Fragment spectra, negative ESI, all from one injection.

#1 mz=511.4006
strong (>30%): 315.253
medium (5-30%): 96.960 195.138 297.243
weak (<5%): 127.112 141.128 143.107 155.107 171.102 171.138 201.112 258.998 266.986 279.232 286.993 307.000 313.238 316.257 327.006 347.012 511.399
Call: Ion formula probably C30H55O6-. The spectrum may be mixed. Retention 660 s. Collision energy 35.
Peaks:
  511.399 precursor
  315.253 C18H35O4-
  297.243 C18H33O3-
  195.138 C12H19O2-

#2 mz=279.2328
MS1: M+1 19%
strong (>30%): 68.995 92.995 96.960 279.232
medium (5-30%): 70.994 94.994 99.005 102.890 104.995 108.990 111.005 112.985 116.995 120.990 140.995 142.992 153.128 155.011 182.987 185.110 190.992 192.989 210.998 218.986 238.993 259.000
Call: Ion formula probably C18H31O2-. Some main peaks are unassigned, so the spectrum may be mixed. Retention 667 s. Collision energy 35.

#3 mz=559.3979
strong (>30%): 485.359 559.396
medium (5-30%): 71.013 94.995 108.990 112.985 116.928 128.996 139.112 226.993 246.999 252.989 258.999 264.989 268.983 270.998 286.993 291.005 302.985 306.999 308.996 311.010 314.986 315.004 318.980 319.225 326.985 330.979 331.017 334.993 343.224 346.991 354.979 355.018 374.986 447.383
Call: Ion formula probably C32H56NaO6-. Another ion of the same compound would help confirm this. The spectrum may be mixed. Retention 675 s. Collision energy 35.

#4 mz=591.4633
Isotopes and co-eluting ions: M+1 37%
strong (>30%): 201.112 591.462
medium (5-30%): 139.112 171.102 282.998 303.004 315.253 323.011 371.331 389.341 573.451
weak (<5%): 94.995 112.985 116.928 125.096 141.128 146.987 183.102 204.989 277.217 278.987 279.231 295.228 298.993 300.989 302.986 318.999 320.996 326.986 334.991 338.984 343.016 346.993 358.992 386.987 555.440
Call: Tentatively the lipid FA 36:4;O4 (C36H64O6, [M-H]-). Retention 683 s. Collision energy 35.
Peaks:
  591.462 precursor
  573.451 C36H61O5- (H2O lost)
  555.440 C36H59O4- (2 H2O lost)
  389.341 C26H45O2-
  371.331 C26H43O-
  315.253 C18H35O4-
  279.231 C18H31O2-
  201.112 C10H17O4-
  183.102 C10H15O3-
  171.102 C9H15O3-
  141.128 C9H17O-
  139.112 C9H15O-
  125.096 C8H13O-

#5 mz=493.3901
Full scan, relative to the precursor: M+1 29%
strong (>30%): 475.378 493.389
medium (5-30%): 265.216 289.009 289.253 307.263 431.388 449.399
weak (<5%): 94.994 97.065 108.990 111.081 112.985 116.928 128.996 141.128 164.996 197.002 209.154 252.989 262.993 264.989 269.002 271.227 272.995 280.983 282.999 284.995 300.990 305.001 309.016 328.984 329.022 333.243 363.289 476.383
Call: C30H53O5-; most likely C30H54O5 as [M-H]-. No structure assigned. Retention 687 s. Collision energy 35.

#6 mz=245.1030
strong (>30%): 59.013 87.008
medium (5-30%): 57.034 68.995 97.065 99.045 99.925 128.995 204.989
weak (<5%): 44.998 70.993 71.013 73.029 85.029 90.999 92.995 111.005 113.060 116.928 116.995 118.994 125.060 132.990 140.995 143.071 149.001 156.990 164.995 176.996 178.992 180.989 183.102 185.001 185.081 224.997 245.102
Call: C11H17O6-; most likely C11H18O6 as [M-H]-. No structure assigned. The spectrum may be mixed. Retention 688 s. Collision energy 35.
Peaks:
  245.102 precursor
  143.071 C7H11O3-
  99.045 C5H7O2-
  97.065 C6H9O-
  87.008 C3H3O3-
  59.013 C2H3O2-
  57.034 C3H5O-

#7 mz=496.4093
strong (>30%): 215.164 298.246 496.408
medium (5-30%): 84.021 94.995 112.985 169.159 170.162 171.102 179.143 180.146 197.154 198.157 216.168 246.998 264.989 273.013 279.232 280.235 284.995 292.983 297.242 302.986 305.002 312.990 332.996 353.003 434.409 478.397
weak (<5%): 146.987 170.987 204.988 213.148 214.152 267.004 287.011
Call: Ion formula C30H55O5-; adduct and structure open. The selected precursor is its M+1 isotope peak. The spectrum may be mixed. Retention 713 s. Collision energy 35.

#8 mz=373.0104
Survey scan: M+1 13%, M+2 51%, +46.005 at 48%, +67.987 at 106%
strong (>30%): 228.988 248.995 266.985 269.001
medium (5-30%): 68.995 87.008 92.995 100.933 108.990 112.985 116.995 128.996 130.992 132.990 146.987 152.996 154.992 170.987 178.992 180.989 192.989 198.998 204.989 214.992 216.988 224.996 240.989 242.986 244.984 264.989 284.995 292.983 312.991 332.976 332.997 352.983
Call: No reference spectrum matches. No formula scored well. Retention 725 s. Collision energy 35.

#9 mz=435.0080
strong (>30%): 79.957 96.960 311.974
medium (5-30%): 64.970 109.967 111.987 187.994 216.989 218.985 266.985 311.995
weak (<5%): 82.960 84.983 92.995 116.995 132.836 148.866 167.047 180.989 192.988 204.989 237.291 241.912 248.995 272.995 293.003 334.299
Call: Likely inorganic or metal-containing ion. The spectrum may be mixed. Retention 727 s. Collision energy 35.

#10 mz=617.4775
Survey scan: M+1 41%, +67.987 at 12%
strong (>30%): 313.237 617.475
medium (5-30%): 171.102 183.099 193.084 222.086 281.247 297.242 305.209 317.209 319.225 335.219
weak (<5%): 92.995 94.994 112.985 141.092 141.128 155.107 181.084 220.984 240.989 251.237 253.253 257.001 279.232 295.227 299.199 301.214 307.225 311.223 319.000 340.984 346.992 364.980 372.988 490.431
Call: C36H66NaO6-; most likely C36H68O6 as [M+Na-2H]-. No structure assigned. Another ion of the same compound would help confirm this. Retention 732 s. Collision energy 35.
Peaks:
  617.475 precursor
  335.219 C18H32NaO4-
  319.225 C18H32NaO3-
  313.237 C18H33O4-
  307.225 C17H32NaO3-
  305.209 C17H30NaO3-
  301.214 C18H30NaO2-
  299.199 C20H27O2-
  297.242 C18H33O3-
  295.227 C18H31O3-
  281.247 C18H33O2-
  279.232 C18H31O2-
  253.253 C17H33O-
  251.237 C17H31O-
  193.084 C9H14NaO3-
  183.099 C8H16NaO3-
  181.084 C8H14NaO3-
  171.102 C9H15O3-
  155.107 C9H15O2-
  141.128 C9H17O-
  141.092 C8H13O2-
  112.985 C2H2NaO4-
  92.995 C3H2NaO2-

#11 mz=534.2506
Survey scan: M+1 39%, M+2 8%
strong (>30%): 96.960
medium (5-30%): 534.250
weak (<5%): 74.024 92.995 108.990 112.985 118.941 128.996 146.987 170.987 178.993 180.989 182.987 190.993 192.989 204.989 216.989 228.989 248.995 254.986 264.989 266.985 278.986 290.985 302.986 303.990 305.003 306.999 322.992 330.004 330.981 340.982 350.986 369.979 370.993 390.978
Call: [M+Na-2H]- of C26H43NO7S, probably Sulfoglycolithocholic acid, CC(CCC(=O)NCC(=O)O)C1CCC2C3CCC4CC(OS(=O)(=O)O)CCC4(C)C3CCC12C. Likely class: Steroids and steroid derivatives. Another ion of the same compound would help confirm this. Retention 762 s. Collision energy 35.
Peaks:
  534.250 precursor
  96.960 HO4S- hydrogen sulfate

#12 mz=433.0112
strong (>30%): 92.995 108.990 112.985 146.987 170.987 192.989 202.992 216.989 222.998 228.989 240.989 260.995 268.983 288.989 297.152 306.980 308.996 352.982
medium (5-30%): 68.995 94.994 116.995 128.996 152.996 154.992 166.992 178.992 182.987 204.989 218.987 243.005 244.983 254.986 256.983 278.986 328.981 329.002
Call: Likely metal adduct ion. The spectrum may be mixed. Retention 766 s. Collision energy 35.

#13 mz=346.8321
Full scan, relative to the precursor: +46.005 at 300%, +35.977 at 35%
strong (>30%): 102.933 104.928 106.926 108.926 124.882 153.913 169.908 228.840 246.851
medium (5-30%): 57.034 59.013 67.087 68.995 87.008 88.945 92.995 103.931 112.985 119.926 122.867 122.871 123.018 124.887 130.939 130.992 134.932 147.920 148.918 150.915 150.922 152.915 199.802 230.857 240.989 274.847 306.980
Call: Likely inorganic or metal-containing ion. Retention 788 s. Collision energy 35.

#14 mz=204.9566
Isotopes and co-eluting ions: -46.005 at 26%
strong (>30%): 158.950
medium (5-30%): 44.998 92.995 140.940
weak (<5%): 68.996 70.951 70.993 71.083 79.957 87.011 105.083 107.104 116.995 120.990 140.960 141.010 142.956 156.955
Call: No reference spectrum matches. No formula scored well. Neutral losses: CH2O2 to 158.950, CH2O2 + H2O to 140.940. Retention 800 s. Collision energy 35.

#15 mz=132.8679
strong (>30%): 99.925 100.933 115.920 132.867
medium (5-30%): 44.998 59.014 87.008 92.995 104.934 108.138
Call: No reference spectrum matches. No formula scored well. Retention 814 s. Collision energy 35.

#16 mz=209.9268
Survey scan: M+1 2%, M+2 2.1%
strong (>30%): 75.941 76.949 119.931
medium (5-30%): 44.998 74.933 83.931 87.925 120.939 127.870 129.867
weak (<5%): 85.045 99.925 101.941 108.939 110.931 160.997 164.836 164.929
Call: Likely inorganic or metal-containing ion. Retention 840 s. Collision energy 35.

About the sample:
Species: Homo sapiens
Instrument: Thermo Orbitrap Fusion Lumos Tribrid
Treatment: CD19 CAR T cell therapy
Method: reversed-phase negative
Time: day 28 after CAR T infusion
Material: bone marrow serum
Clinical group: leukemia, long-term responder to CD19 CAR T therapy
Sample: sample source: Bone marrow serum
Data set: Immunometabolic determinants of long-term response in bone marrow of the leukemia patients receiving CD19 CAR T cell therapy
